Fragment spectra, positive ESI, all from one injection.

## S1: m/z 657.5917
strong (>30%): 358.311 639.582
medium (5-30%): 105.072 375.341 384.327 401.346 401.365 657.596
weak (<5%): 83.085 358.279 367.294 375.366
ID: Likely formula C42H76N2O3 ([M+H]+, ion C42H77N2O3+). Likely class: Fatty Acyls. Estimated probability 0.85. Eluted at 11.0 min.
Peak assignments: 657.596 C42H77N2O3+ (precursor); 639.582 C42H75N2O2+; 384.327 C26H42NO+; 375.341 C24H43N2O+; 358.311 C24H40NO+

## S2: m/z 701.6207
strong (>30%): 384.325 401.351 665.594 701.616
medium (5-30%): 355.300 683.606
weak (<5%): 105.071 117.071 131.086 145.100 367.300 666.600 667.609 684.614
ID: [M+H]+ of C44H80N2O4; a weak lead is CCCCCCC(O)CCCCCCCCCCC(=O)NCc1cccc(CNC(=O)CCCCCCCCCCC(O)CCCCCC)c1 or something close to it. Likely class: Fatty Acyls. Estimated probability 0.55. Eluted at 11.0 min.
Peak assignments: 701.616 C44H81N2O4+ (precursor); 683.606 C44H79N2O3+; 665.594 C44H77N2O2+; 401.351 C26H45N2O+; 384.325 C26H42NO+; 355.300 C25H39O+
Chance of each structure for C44H80N2O4 [M+H]+: CCCCCCC(O)CCCCCCCCCCC(=O)NCc1cccc(CNC(=O)CCCCCCCCCCC(O)CCCCCC)c1: 0.55; CCCCCCC(O)CCCCCCCCCCC(=O)NCc1ccc(CNC(=O)CCCCCCCCCCC(O)CCCCCC)cc1: 0.05; other: 0.40

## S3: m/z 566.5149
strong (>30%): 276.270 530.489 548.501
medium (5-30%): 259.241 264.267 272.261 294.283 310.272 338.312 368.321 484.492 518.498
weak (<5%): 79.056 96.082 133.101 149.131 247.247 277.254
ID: Likely formula C35H67NO4 ([M+H]+, ion C35H68NO4+). Likely class: Sphingolipids. Estimated probability 0.99. Eluted at 11.0 min.
Peak assignments: 548.501 C35H66NO3+; 530.489 C35H64NO2+; 518.498 C34H64NO2+; 484.492 C34H62N+; 310.272 C19H36NO2+; 277.254 C19H33O+; 276.270 C19H34N+; 272.261 C16H34NO2+; 264.267 C18H34N+; 259.241 C19H31+

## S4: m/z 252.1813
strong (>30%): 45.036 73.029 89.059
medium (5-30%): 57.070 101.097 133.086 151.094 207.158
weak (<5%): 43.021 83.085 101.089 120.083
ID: [M+NH4]+ of C11H22O5; best candidate, uncertain: 2-[2-(2-butoxyethoxy)ethoxy]ethyl formate, CCCCOCCOCCOCCOC=O. Likely class: Carboxylic acids and derivatives. Estimated probability 0.60. Eluted at 11.0 min.
Peak assignments: 207.158 C10H23O4+; 133.086 C6H13O3+; 101.097 C6H13O+; 89.059 C4H9O2+; 73.029 C3H5O2+; 57.070 C4H9+
Chance of each structure for C11H22O5 [M+NH4]+: 2-[2-(2-butoxyethoxy)ethoxy]ethyl formate, CCCCOCCOCCOCCOC=O: 0.60; other: 0.40

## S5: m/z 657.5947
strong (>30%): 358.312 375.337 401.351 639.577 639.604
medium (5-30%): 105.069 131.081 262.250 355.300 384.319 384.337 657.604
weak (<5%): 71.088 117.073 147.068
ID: Likely formula C42H76N2O3 ([M+H]+, ion C42H77N2O3+). Likely class: Fatty Acyls. Estimated probability 0.83. Eluted at 11.0 min.
Peak assignments: 639.577 C42H75N2O2+; 401.351 C26H45N2O+; 375.337 C24H43N2O+; 358.312 C24H40NO+; 355.300 C25H39O+; 131.081 C5H11N2O2+; 105.069 C8H9+

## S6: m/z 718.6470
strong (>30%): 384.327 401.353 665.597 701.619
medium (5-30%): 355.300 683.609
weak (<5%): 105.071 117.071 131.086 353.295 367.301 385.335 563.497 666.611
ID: Likely formula C44H80N2O4 ([M+NH4]+, ion C44H84N3O4+). Estimated probability 0.72. Eluted at 11.0 min.
Peak assignments: 701.619 C44H81N2O4+; 683.609 C44H79N2O3+; 665.597 C44H77N2O2+; 401.353 C26H45N2O+; 384.327 C26H42NO+; 355.300 C25H39O+
Chance of each structure for C44H80N2O4 [M+NH4]+: CCCCCCC(O)CCCCCCCCCCC(=O)NCc1cccc(CNC(=O)CCCCCCCCCCC(O)CCCCCC)c1: 0.30; CCCCCCC(O)CCCCCCCCCCC(=O)NCc1ccc(CNC(=O)CCCCCCCCCCC(O)CCCCCC)cc1: 0.08; other: 0.62

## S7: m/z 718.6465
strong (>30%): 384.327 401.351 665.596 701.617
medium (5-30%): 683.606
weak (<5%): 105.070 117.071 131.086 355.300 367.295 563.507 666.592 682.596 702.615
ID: Likely formula C44H80N2O4 ([M+NH4]+, ion C44H84N3O4+). Estimated probability 0.72. Eluted at 11.0 min.
Peak assignments: 701.617 C44H81N2O4+; 683.606 C44H79N2O3+; 665.596 C44H77N2O2+; 401.351 C26H45N2O+; 384.327 C26H42NO+; 355.300 C25H39O+
Chance of each structure for C44H80N2O4 [M+NH4]+: CCCCCCC(O)CCCCCCCCCCC(=O)NCc1cccc(CNC(=O)CCCCCCCCCCC(O)CCCCCC)c1: 0.30; CCCCCCC(O)CCCCCCCCCCC(=O)NCc1ccc(CNC(=O)CCCCCCCCCCC(O)CCCCCC)cc1: 0.08; other: 0.62

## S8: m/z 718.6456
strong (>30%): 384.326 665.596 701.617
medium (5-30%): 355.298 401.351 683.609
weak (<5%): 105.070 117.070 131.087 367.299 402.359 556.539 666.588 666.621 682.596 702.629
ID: Likely formula C44H80N2O4 ([M+NH4]+, ion C44H84N3O4+). Estimated probability 0.72. Eluted at 11.1 min.
Peak assignments: 701.617 C44H81N2O4+; 683.609 C44H79N2O3+; 665.596 C44H77N2O2+; 401.351 C26H45N2O+
Chance of each structure for C44H80N2O4 [M+NH4]+: CCCCCCC(O)CCCCCCCCCCC(=O)NCc1cccc(CNC(=O)CCCCCCCCCCC(O)CCCCCC)c1: 0.30; CCCCCCC(O)CCCCCCCCCCC(=O)NCc1ccc(CNC(=O)CCCCCCCCCCC(O)CCCCCC)cc1: 0.08; other: 0.62

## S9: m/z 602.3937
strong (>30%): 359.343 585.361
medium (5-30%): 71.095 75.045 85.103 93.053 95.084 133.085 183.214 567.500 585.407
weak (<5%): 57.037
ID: Small ions: 93.053 C3H9O3+, 75.045 C3H7O2+. Formula: undetermined. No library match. Eluted at 11.0 min.

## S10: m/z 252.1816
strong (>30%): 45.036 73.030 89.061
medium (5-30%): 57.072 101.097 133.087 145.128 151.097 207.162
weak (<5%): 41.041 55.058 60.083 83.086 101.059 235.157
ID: [M+NH4]+ of C11H22O5; best candidate, uncertain: 2-[2-(2-butoxyethoxy)ethoxy]ethyl formate, CCCCOCCOCCOCCOC=O. Likely class: Carboxylic acids and derivatives. Estimated probability 0.60. Eluted at 11.0 min.
Peak assignments: 151.097 C6H15O4+; 133.087 C6H13O3+; 101.097 C6H13O+; 89.061 C4H9O2+; 73.030 C3H5O2+
Chance of each structure for C11H22O5 [M+NH4]+: 2-[2-(2-butoxyethoxy)ethoxy]ethyl formate, CCCCOCCOCCOCCOC=O: 0.60; other: 0.40

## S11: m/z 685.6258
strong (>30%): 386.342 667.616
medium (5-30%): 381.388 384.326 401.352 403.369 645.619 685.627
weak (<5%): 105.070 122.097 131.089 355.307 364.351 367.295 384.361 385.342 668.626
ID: Likely formula C44H80N2O3 ([M+H]+, ion C44H81N2O3+). Likely class: Fatty Acyls. Estimated probability 0.88. Eluted at 11.0 min.
Peak assignments: 685.627 C44H81N2O3+ (precursor); 667.616 C44H79N2O2+; 645.619 C43H81O3+; 403.369 C26H47N2O+; 401.352 C26H45N2O+; 386.342 C26H44NO+; 384.326 C26H42NO+; 381.388 C24H49N2O+; 105.070 C8H9+
Chance of each structure for C44H80N2O3 [M+H]+: CCCCCCCCCCCCCCCCCC(=O)NCc1cccc(CNC(=O)CCCCCCCCCCC(O)CCCCCC)c1: 0.23; CCCCCCCCCCCCCCCCCC(=O)NCc1cccc(CNC(=O)CCCCCCCCCCCCCCCCCO)c1 (in silico): 0.03; other: 0.74

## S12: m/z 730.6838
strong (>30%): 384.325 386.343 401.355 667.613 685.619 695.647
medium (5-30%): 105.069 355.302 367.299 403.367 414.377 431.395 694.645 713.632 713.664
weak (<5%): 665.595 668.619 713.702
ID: Losses from the precursor: H2O + NH3 to 695.647. Candidate ion formulas, none certain: C46H88N3O3+, score 0.43. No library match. Eluted at 11.0 min.

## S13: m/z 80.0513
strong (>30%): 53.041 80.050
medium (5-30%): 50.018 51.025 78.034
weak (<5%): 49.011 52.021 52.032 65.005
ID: The ion is C5H6N+. Eluted at 11.0 min.

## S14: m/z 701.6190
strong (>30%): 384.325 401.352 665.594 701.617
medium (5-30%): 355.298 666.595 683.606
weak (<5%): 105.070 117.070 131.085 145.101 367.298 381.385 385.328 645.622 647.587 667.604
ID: [M+H]+ of C44H80N2O4; a weak lead is CCCCCCC(O)CCCCCCCCCCC(=O)NCc1cccc(CNC(=O)CCCCCCCCCCC(O)CCCCCC)c1 or something close to it. Likely class: Fatty Acyls. Estimated probability 0.55. Eluted at 11.1 min.
Peak assignments: 701.617 C44H81N2O4+ (precursor); 683.606 C44H79N2O3+; 665.594 C44H77N2O2+; 401.352 C26H45N2O+; 384.325 C26H42NO+
Chance of each structure for C44H80N2O4 [M+H]+: CCCCCCC(O)CCCCCCCCCCC(=O)NCc1cccc(CNC(=O)CCCCCCCCCCC(O)CCCCCC)c1: 0.55; CCCCCCC(O)CCCCCCCCCCC(=O)NCc1ccc(CNC(=O)CCCCCCCCCCC(O)CCCCCC)cc1: 0.05; other: 0.40

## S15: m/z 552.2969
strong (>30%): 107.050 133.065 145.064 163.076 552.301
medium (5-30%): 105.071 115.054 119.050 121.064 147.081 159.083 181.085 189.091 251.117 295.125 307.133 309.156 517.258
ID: Best ion formula, uncertain: C32H42NO7+. Estimated probability 0.80. Eluted at 11.0 min.
Peak assignments: 552.301 C32H42NO7+ (precursor); 517.258 C32H37O6+; 307.133 C20H19O3+; 189.091 C12H13O2+; 181.085 C10H13O3+; 163.076 C10H11O2+; 147.081 C10H11O+; 145.064 C10H9O+; 133.065 C9H9O+; 121.064 C8H9O+; 119.050 C8H7O+; 115.054 C9H7+; 107.050 C7H7O+; 105.071 C8H9+

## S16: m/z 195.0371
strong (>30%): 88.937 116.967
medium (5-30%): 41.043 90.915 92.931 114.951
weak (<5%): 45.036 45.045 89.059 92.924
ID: Likely inorganic or metal-containing ion. Estimated probability 0.80. Eluted at 11.0 min.

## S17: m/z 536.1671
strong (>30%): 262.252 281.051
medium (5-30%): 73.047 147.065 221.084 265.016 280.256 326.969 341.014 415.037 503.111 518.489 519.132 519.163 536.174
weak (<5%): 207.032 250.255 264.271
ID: Likely siloxane background ion. Estimated probability 0.95. Eluted at 11.0 min.

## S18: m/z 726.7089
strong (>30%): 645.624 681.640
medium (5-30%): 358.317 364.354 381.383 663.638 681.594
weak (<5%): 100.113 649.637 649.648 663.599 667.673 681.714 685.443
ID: Candidate ion formulas, none certain: C49H92NO2+, score 0.39. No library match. Eluted at 11.1 min.

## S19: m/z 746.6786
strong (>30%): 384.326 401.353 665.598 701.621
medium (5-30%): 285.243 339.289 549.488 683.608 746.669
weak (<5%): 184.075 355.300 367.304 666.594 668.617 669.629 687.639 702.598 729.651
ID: Losses from the precursor: C2H7N to 701.621. Candidate ion formulas, none certain: C46H88N3O4+, score 0.17. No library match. Eluted at 11.0 min.

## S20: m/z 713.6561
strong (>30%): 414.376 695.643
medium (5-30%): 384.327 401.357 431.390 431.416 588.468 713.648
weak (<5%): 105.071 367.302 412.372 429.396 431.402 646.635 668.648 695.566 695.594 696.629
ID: Best ion formula, uncertain: C46H85N2O3+. Estimated probability 0.65. Eluted at 11.0 min.
Peak assignments: 713.648 C46H85N2O3+ (precursor); 695.643 C46H83N2O2+; 431.390 C29H51O2+; 414.376 C28H48NO+; 401.357 C26H45N2O+; 384.327 C26H42NO+

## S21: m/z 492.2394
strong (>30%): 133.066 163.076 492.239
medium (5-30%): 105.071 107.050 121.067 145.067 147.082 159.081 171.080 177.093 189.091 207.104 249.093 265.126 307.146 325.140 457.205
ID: Likely formula C29H30O6 ([M+NH4]+, ion C29H34NO6+). Estimated probability 0.94. Eluted at 11.0 min.
Peak assignments: 492.239 C29H34NO6+ (precursor); 457.205 C29H29O5+; 249.093 C17H13O2+; 189.091 C12H13O2+; 171.080 C12H11O+; 163.076 C10H11O2+; 159.081 C11H11O+; 147.082 C10H11O+; 145.067 C10H9O+; 133.066 C9H9O+; 107.050 C7H7O+; 105.071 C8H9+
Chance of each structure for C29H30O6 [M+NH4]+: c1ccc(OCC2CO2)c(Cc2cccc(Cc3ccccc3OCC3CO3)c2OCC2CO2)c1: 0.09; CC(c1ccc(OCC2CO2)cc1)(c1ccc(OCC2CO2)cc1)c1ccc(OCC2CO2)cc1: 0.06; c1cc(OCC2CO2)ccc1Cc1ccc(Cc2ccc(OCC3CO3)cc2)c(OCC2CO2)c1: 0.04; other: 0.81

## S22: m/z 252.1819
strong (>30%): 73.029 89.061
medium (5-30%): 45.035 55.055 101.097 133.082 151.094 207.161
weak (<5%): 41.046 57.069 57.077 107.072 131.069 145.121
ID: [M+NH4]+ of C11H22O5; best candidate, uncertain: 2-[2-(2-butoxyethoxy)ethoxy]ethyl formate, CCCCOCCOCCOCCOC=O. Likely class: Carboxylic acids and derivatives. Estimated probability 0.60. Eluted at 11.1 min.
Peak assignments: 207.161 C10H23O4+; 101.097 C6H13O+; 89.061 C4H9O2+; 73.029 C3H5O2+; 57.069 C4H9+; 55.055 C4H7+; 45.035 C2H5O+
Chance of each structure for C11H22O5 [M+NH4]+: 2-[2-(2-butoxyethoxy)ethoxy]ethyl formate, CCCCOCCOCCOCCOC=O: 0.60; other: 0.40

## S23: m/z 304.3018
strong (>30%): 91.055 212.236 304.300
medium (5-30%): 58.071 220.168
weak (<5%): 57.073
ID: [M]+ of C21H38N; probably Benzododecinium, CCCCCCCCCCCC[N+](C)(C)Cc1ccccc1 or a near isomer. Likely class: Benzene and substituted derivatives. This scan alone may not settle the call. Estimated probability 0.80. Eluted at 11.1 min.
Peak assignments: 304.300 C21H38N+ (precursor); 212.236 C14H30N+; 91.055 C7H7+
Chance of each structure for C21H38N [M]+: Benzododecinium, CCCCCCCCCCCC[N+](C)(C)Cc1ccccc1: 0.80; other: 0.20

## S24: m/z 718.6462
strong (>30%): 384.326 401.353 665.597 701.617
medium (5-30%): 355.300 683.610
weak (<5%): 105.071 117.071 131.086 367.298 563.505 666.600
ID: Likely formula C44H80N2O4 ([M+NH4]+, ion C44H84N3O4+). Estimated probability 0.72. Eluted at 11.0 min.
Peak assignments: 701.617 C44H81N2O4+; 683.610 C44H79N2O3+; 665.597 C44H77N2O2+; 401.353 C26H45N2O+; 355.300 C25H39O+
Chance of each structure for C44H80N2O4 [M+NH4]+: CCCCCCC(O)CCCCCCCCCCC(=O)NCc1cccc(CNC(=O)CCCCCCCCCCC(O)CCCCCC)c1: 0.30; CCCCCCC(O)CCCCCCCCCCC(=O)NCc1ccc(CNC(=O)CCCCCCCCCCC(O)CCCCCC)cc1: 0.08; other: 0.62

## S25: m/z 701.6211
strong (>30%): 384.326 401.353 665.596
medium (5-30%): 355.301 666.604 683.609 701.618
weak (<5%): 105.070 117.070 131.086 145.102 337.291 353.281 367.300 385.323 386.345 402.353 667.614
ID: [M+H]+ of C44H80N2O4; a weak lead is CCCCCCC(O)CCCCCCCCCCC(=O)NCc1cccc(CNC(=O)CCCCCCCCCCC(O)CCCCCC)c1 or something close to it. Likely class: Fatty Acyls. Estimated probability 0.55. Eluted at 11.0 min.
Peak assignments: 701.618 C44H81N2O4+ (precursor); 683.609 C44H79N2O3+; 665.596 C44H77N2O2+; 401.353 C26H45N2O+; 384.326 C26H42NO+; 355.301 C25H39O+
Chance of each structure for C44H80N2O4 [M+H]+: CCCCCCC(O)CCCCCCCCCCC(=O)NCc1cccc(CNC(=O)CCCCCCCCCCC(O)CCCCCC)c1: 0.55; CCCCCCC(O)CCCCCCCCCCC(=O)NCc1ccc(CNC(=O)CCCCCCCCCCC(O)CCCCCC)cc1: 0.05; other: 0.40

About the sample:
Source given for the study: unidentified soil organisms
Mass spectrometer: TripleTOF 5600
Method: positive mode, TripleTOF 5600
Material: soil
Study: Nitrogen deposition soil samples
Repository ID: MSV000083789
